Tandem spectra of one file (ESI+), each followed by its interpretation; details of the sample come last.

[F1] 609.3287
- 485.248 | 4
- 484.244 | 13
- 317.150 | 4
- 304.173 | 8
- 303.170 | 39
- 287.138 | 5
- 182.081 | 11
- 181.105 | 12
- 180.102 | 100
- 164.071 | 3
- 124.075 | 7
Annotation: Ion C33H45N4O7+, likely [M+H]+ of C33H44N4O7; structure open. Class: Tetrapyrroles and derivatives. Estimated probability 0.87. tR 4.9 min.
Structure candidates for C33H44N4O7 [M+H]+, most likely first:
- CCC1=C(C)C(Cc2[nH]c(Cc3[nH]c(CC4NC(=O)C(C)=C4CCO)c(C)c3CCC(=O)O)c(CCC(=O)O)c2C)NC1=O 30%
- CC=C1C(=O)NC(Cc2[nH]c(Cc3[nH]c(=CC4NC(=O)C(C)C4CC)c(=CO)c3CCC(=O)O)c(CCC(=O)O)c2C)C1C 4%
- CCC1C(=O)NC(Cc2[nH]c(Cc3[nH]c(C=C4NC(=O)C(C)C4CC)c(C)c3CCC(=O)O)c(CCC(=O)O)c2C)C1=CO 4%
- other 62%
Annotated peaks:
- 124.075: C7H10NO+
- 180.102: C10H14NO2+
- 182.081: C9H12NO3+
- 303.170: C17H23N2O3+
- 317.150: C17H21N2O4+
- 484.244: C26H34N3O6+ loss of C7H11NO

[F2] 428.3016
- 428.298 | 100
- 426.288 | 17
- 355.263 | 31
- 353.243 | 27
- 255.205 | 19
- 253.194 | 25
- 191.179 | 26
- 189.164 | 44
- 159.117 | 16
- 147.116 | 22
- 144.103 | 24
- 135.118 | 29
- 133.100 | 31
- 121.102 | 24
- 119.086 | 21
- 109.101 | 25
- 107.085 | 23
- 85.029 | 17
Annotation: Composition C23H42NO6+; not identified further. This scan alone may not settle the call. tR 4.9 min.

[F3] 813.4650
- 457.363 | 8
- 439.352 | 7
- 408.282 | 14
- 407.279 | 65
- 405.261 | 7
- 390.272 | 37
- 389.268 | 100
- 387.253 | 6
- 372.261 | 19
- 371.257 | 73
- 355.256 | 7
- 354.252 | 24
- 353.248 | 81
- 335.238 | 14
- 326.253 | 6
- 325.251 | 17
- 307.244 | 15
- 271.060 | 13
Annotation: Ion C42H69O15+, likely [M+H]+ of C42H68O15; structure open. This scan alone may not settle the call. Estimated probability 0.70. tR 4.8 min.
Structure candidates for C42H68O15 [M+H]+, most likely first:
- Kudzusaponin SA1, CC1(C)CC2C3=CCC4C5(C)CCC(OC6OC(C(=O)O)C(O)C(O)C6OC6OC(CO)C(O)C(O)C6O)C(C)(CO)C5CCC4(C)C3(C)CCC2(C)C(O)C1O 22%
- other 78%
Annotated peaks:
- 271.060: C15H11O5+
- 335.238: C24H31O+
- 353.248: C24H33O2+
- 371.257: C24H35O3+
- 387.253: C24H35O4+
- 389.268: C24H37O4+
- 407.279: C24H39O5+

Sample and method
Source: Acinonyx jubatus
Instrument: maXis
Run details: material: feces; method: C18 positive ESI maXis; treatment: original diet (Special Beef); health: unhealthy
Project: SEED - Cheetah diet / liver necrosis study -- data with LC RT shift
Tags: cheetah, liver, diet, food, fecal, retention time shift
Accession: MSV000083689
